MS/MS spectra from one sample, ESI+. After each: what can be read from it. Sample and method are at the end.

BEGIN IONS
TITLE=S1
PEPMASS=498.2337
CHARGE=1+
99.0441 44 C5H7O2+
109.0649 46 C7H9O+
119.0855 40 C9H11+
123.0804 38 C8H11O+
133.1012 41 C10H13+
135.0806 38 C9H11O+
151.0754 65 C9H11O2+
173.0962 38 C12H13O+
177.0909 40 C11H13O2+
229.1438 38 C12H21O4+
241.1238 43
269.1173 43 C17H17O3+
283.1328 57
287.1282 38 C17H19O4+
297.1121 39
297.1487 43
301.1432 41 C18H21O4+
311.1274 56
325.1432 61
329.1385 45
339.1224 44
343.1543 56
353.1385 52 C21H21O5+
357.1335 44
357.1706 36 C21H25O5+
371.1491 77 C21H23O6+
385.1646 57 C22H25O6+
389.1592 67 C21H25O7+
399.1402 45
403.1750 69 C22H27O7+
413.1515 36
417.1497 47
421.1934 42 C18H31NO10+•
431.1664 85
449.1840 100
463.1913 73
END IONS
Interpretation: Ion formula probably C24H36NO10+. Confidence 0.89. Observed at 472 s.

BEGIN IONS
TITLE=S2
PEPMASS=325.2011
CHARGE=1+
83.0493 19 C5H7O+
97.0649 20 C6H9O+
107.0856 25 C8H11+
109.0649 13 C7H9O+
109.1013 15 C8H13+
119.0856 13 C9H11+
121.1012 20 C9H13+
133.1012 16 C10H13+
135.0805 15 C9H11O+
137.0598 23 C8H9O2+
145.1013 14 C11H13+
149.0963 37 C10H13O+
159.1170 30 C12H15+
161.0963 12 C11H13O+
173.0963 16 C12H13O+
179.1068 29 C11H15O2+
187.1118 32
189.1639 12 C14H21+
191.1069 18 C12H15O2+
205.1225 59 C13H17O2+
215.1070 32
217.1590 37 C15H21O+
233.1174 100
235.1694 23 C15H23O2+
243.1745 15 C17H23O+
245.1539 29 C16H21O2+
247.1332 18 C15H19O3+
251.1275 12 C14H19O4+
261.1121 11
261.1851 14 C17H25O2+
263.1645 21 C16H23O3+
265.1435 76 C15H21O4+
271.1696 13 C18H23O2+
275.1280 14
289.1796 18 C18H25O3+
293.1378 28
END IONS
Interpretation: Ion C18H29O5+, likely [M+H]+ of C18H28O5; structure open. Confidence 0.79. Observed at 473 s.

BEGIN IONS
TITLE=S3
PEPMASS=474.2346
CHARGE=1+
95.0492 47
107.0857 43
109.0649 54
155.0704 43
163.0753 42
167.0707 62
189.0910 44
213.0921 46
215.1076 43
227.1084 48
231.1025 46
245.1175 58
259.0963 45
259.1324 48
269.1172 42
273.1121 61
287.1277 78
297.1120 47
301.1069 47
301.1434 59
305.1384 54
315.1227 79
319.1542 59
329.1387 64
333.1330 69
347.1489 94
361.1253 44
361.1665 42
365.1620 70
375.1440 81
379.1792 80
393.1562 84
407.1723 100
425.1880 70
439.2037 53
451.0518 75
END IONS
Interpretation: Ion formula probably C22H36NO10+. Observed at 476 s.

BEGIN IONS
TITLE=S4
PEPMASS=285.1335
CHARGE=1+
85.0650 4 C5H9O+
88.1122 13
91.0542 3
93.0700 3
105.0700 13 C8H9+
107.0856 3
109.0649 3
119.0856 9 C9H11+
121.0650 3
121.1013 4
123.0805 6 C8H11O+
131.0855 3
133.0649 5 C9H9O+
133.1013 2
135.0804 9 C9H11O+
147.0806 13 C10H11O+
149.0963 13 C10H13O+
151.0755 24 C9H11O2+
165.0912 16 C10H13O2+
170.1541 61
175.0757 9 C11H11O2+
177.0912 4 C11H13O2+
179.0704 97 C10H11O3+
193.0861 38 C11H13O3+
197.1648 5
198.1490 100
203.0703 3
207.1015 12 C12H15O3+
211.0960 4
221.0811 34 C12H13O4+
225.1122 100 C12H17O4+
239.0915 21 C12H15O5+
250.1522 3
253.1072 72 C13H17O5+
267.2425 2
271.1174 2
END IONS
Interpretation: Ion C14H21O6+, likely [M+H]+ of C14H20O6; structure open. Confidence 0.79. Observed at 480 s.

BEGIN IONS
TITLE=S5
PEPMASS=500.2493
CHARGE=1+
81.0702 18 C6H9+
89.0599 53 C4H9O2+
97.1014 13 C7H13+
99.0442 13 C5H7O2+
107.0856 13 C8H11+
109.0650 13 C7H9O+
117.0548 100 C5H9O3+
123.0806 13 C8H11O+
125.0961 19 C8H13O+
133.0862 35 C6H13O3+
157.1223 15 C9H17O2+
169.1225 83 C10H17O2+
171.1018 17 C9H15O3+
173.1176 12 C9H17O3+
181.0862 13 C10H13O3+
285.1123 13
285.1486 13
299.1283 14
313.1437 17
327.1226 14
327.1597 13
331.1547 14
341.1386 16
345.1333 12
355.1542 14 C21H23O5+
359.1493 13
373.1652 25 C21H25O6+
391.1309 14
391.1816 14
401.1606 17 C22H25O7+
405.1971 18
419.1746 14
433.1893 24
451.1444 13
451.1981 17
465.2185 16
END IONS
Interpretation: Ion C24H38NO10+, likely [M+NH4]+ of C24H34O10; structure open. Confidence 0.88. Observed at 491 s.

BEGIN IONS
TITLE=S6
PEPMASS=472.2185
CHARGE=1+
99.0441 45 C5H7O2+
109.0649 33 C7H9O+
155.0705 31 C8H11O3+
173.0964 32 C12H13O+
201.0916 32 C13H13O2+
215.1072 34 C14H15O2+
229.1231 38 C15H17O2+
243.1021 37 C15H15O3+
257.1173 49 C16H17O3+
271.0968 39
271.1328 33
275.1282 32 C16H19O4+
285.1123 63
285.1485 38
299.1280 40
303.1229 41
313.1069 47
313.1437 38 C19H21O4+
317.1389 48
327.1591 38 C20H23O4+
331.1176 53
331.1547 32 C19H23O5+
345.1334 75 C19H21O6+
345.1705 41 C20H25O5+
359.1489 36 C20H23O6+
363.1439 71 C19H23O7+
373.1273 43
373.1655 36 C21H25O6+
377.1595 69 C20H25O7+
391.1343 59
395.1687 37
405.1533 55
405.1924 46
423.1603 100
437.1731 34
449.0544 67
END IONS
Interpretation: Ion C22H34NO10+, likely [M+NH4]+ of C22H30O10; structure open. Confidence 0.96. Observed at 499 s.

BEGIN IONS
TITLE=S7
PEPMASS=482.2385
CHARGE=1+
81.0701 38 C6H9+
95.0857 44 C7H11+
99.0442 50 C5H7O2+
105.0700 41 C8H9+
107.0856 43 C8H11+
109.0650 51 C7H9O+
119.0855 55 C9H11+
133.1010 38 C10H13+
145.1013 40 C11H13+
149.0965 40 C10H13O+
157.1014 49 C12H13+
163.0757 43 C10H11O2+
211.1128 38 C15H15O+
229.1225 38 C15H17O2+
267.1376 40
271.1326 40 C17H19O3+
281.1172 42
295.1331 64
309.1481 59
313.1434 48
327.1595 63
337.1435 43 C21H21O4+
341.1378 43
341.1757 44 C21H25O4+
355.1541 77 C21H23O5+
369.1700 58 C22H25O5+
373.1249 41
373.1667 58
383.1500 46 C22H23O6+
387.1811 79 C22H27O6+
401.1593 42 C22H25O7+
405.1979 44
415.1748 86 C23H27O7+
433.1900 100
447.1980 60
465.2190 51
END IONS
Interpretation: Ion formula C24H36NO9+; adduct and structure open. Confidence 1.00. Observed at 502 s.

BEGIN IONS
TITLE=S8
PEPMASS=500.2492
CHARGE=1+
93.0701 57 C7H9+
95.0491 60 C6H7O+
95.0858 49 C7H11+
105.0700 52 C8H9+
107.0856 52 C8H11+
109.0650 53 C7H9O+
119.0856 54 C9H11+
123.0807 49 C8H11O+
133.1012 55 C10H13+
135.0804 54 C9H11O+
145.1013 48 C11H13+
147.0805 49 C10H11O+
161.0964 47 C11H13O+
165.0911 51 C10H13O2+
167.0706 57 C9H11O3+
215.1074 50 C14H15O2+
229.1234 49 C15H17O2+
257.1178 48 C16H17O3+
267.1406 51
299.1278 65
311.2585 52 C19H35O3+
313.1436 74
327.1227 53
327.1595 52
331.1540 50
341.1383 79
355.1537 60 C21H23O5+
359.1494 66
373.1651 99 C21H25O6+
391.1791 64
401.1595 73 C22H25O7+
405.1958 70
419.1699 85 C22H27O8+
433.1883 98
451.2059 100
465.2138 57
END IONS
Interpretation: Ion C24H38NO10+, likely [M+NH4]+ of C24H34O10; structure open. Confidence 0.85. Observed at 515 s.

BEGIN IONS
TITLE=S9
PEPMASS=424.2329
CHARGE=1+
107.0856 24 C8H11+
117.0548 28 C5H9O3+
145.0860 32 C7H13O3+
155.1068 34 C9H15O2+
211.1124 28 C15H15O+
215.1072 27 C14H15O2+
229.1227 32 C15H17O2+
239.1078 29
243.1383 33 C16H19O2+
253.1238 24
257.1174 39
271.1330 50
285.1124 29
285.1485 25
289.1434 33 C17H21O4+
299.1281 54
299.1647 27 C19H23O3+
303.1592 29 C18H23O4+
313.1436 31 C19H21O4+
313.1802 25 C20H25O3+
317.1385 55
317.1750 23 C19H25O4+
327.1225 27
331.1542 66 C19H23O5+
331.1912 26 C20H27O4+
345.1334 35
345.1704 23 C20H25O5+
349.1649 50 C19H25O6+
359.1483 46
359.1863 33 C21H27O5+
363.1805 22 C20H27O6+
377.1595 100
377.1982 25
391.1743 36
391.2134 25
409.1834 40
END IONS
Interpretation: Ion formula probably C22H34NO7+. Confidence 0.75. Observed at 517 s.

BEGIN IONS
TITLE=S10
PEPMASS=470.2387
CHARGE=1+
95.0493 36 C6H7O+
109.0649 37 C7H9O+
119.0857 41 C9H11+
123.0806 36 C8H11O+
133.1011 36 C10H13+
135.0806 36 C9H11O+
215.1074 35 C14H15O2+
227.1078 37 C15H15O2+
229.1229 34 C15H17O2+
241.1238 51
255.1389 42 C17H19O2+
259.1332 36 C16H19O3+
269.1175 42
283.1329 58
287.1280 41
297.1486 51
301.1435 55
311.1275 46
315.1589 47
325.1436 42 C20H21O4+
329.1385 51
343.1545 87 C20H23O5+
347.1483 39
357.1719 37
361.1273 49
361.1651 61 C20H25O6+
371.1493 55 C21H23O6+
375.1810 71 C21H27O6+
379.1776 40 C23H25NO4+•
389.1601 61 C21H25O7+
393.1458 41
393.1977 36
403.1744 79 C22H27O7+
421.1445 45
421.1920 100
435.2005 43 C23H31O8+
END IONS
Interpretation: Ion formula C23H36NO9+; adduct and structure open. Confidence 1.00. Observed at 518 s.

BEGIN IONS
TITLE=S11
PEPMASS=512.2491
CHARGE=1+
81.0701 55 C6H9+
93.0700 60 C7H9+
95.0494 59 C6H7O+
95.0858 53 C7H11+
107.0855 57 C8H11+
109.0649 65 C7H9O+
119.0856 55 C9H11+
121.0650 51 C8H9O+
123.0803 50 C8H11O+
125.0598 48 C7H9O2+
133.1015 59 C10H13+
135.0804 70 C9H11O+
145.1011 55 C11H13+
149.0966 53 C10H13O+
157.1014 54 C12H13+
159.1168 52 C12H15+
161.0961 61 C11H13O+
167.0703 48 C9H11O3+
171.1165 48 C13H15+
187.1117 48 C13H15O+
189.0917 50 C12H13O2+
205.1227 53 C13H17O2+
297.1486 48
311.1277 49
325.1432 71
343.1546 56
357.1713 52
371.1488 55
385.1647 83 C22H25O6+
403.1761 54 C22H27O7+
417.1931 78
431.1710 71 C23H27O8+
445.1813 88
463.2001 97
477.2113 48 C25H33O9+
494.3486 100
END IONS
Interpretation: Ion C25H38NO10+, likely [M+NH4]+ of C25H34O10; structure open. Confidence 0.91. Observed at 521 s.

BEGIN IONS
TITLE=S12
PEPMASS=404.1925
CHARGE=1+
91.0543 8 C7H7+
95.0493 6 C6H7O+
105.0337 4
109.0650 7 C7H9O+
133.0285 5 C8H5O2+
137.0599 100 C8H9O2+
155.0705 2
159.0657 4
165.0549 33 C9H9O3+
197.0810 20 C10H13O4+
END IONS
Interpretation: Ion formula probably C18H30NO9+. Confidence 0.56. Observed at 522 s.

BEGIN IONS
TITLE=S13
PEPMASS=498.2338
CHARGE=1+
83.0494 40 C5H7O+
95.0493 38 C6H7O+
107.0858 46 C8H11+
109.0649 51 C7H9O+
119.0858 47 C9H11+
133.1012 44 C10H13+
145.1015 40 C11H13+
147.0807 38 C10H11O+
149.0962 40 C10H13O+
157.1014 42 C12H13+
159.0806 38 C11H11O+
165.0912 42 C10H13O2+
167.0704 40 C9H11O3+
171.1169 46 C13H15+
173.0963 38 C12H13O+
193.0858 46 C11H13O3+
203.1070 38 C13H15O2+
283.1334 51
297.1121 40
297.1489 41
311.1280 53
311.1643 38
325.1432 39
329.1383 58
339.1230 50
339.1595 38 C21H23O4+
343.1544 52
357.1335 54
371.1485 55 C21H23O6+
371.1866 46 C22H27O5+
389.1573 61
403.1716 55
417.1466 54
431.1601 50
449.1743 100
466.2727 38
END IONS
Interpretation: Ion C24H36NO10+, likely [M+NH4]+ of C24H32O10; structure open. A better scan would help confirm this. Confidence 0.82. Observed at 523 s.

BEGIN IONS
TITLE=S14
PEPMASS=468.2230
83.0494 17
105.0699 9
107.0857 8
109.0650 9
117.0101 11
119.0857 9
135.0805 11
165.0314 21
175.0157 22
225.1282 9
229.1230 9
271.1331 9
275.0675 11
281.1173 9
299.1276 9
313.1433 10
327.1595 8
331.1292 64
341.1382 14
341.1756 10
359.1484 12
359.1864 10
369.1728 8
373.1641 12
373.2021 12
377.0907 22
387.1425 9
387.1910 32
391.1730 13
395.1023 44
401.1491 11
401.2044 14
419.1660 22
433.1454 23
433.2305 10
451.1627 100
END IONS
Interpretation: Ion C23H34NO9+, likely [M+NH4]+ of C23H30O9; structure open. Some main peaks are unassigned, so the spectrum may be mixed. Observed at 527 s.

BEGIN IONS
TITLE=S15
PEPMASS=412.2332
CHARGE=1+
107.0854 37 C8H11+
119.0857 40 C9H11+
211.1126 46 C15H15O+
215.1075 43 C14H15O2+
225.1282 37 C16H17O+
229.1227 49
243.1019 44
243.1382 49
257.1176 58
257.1537 56
267.1379 47 C18H19O2+
271.1329 45
275.1281 42
285.1127 49
285.1485 72 C18H21O3+
289.1434 39
299.1644 48 C19H23O3+
303.1228 70
303.1593 69 C18H23O4+
313.1436 47 C19H21O4+
317.1385 54 C18H21O5+
317.1751 81 C19H25O4+
321.1701 39 C18H25O5+
327.1592 46 C20H23O4+
331.1175 40
331.1545 64 C19H23O5+
335.1485 58 C18H23O6+
335.1860 53 C19H27O5+
345.1326 39
345.1703 90 C20H25O5+
349.2018 38 C20H29O5+
363.1433 100
363.1815 99 C20H27O6+
377.1968 83 C21H29O6+
395.1682 42
395.2075 56 C21H31O7+
END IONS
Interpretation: Ion C21H34NO7+, likely [M+NH4]+ of C21H30O7; structure open. Confidence 0.94. Observed at 528 s.

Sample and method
Source given for the study: Ocean Environmental Samples
Instrument: Q Exactive
Study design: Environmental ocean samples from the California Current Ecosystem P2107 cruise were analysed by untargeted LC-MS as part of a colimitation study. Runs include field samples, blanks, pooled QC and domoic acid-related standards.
Method: Q Exactive
Project: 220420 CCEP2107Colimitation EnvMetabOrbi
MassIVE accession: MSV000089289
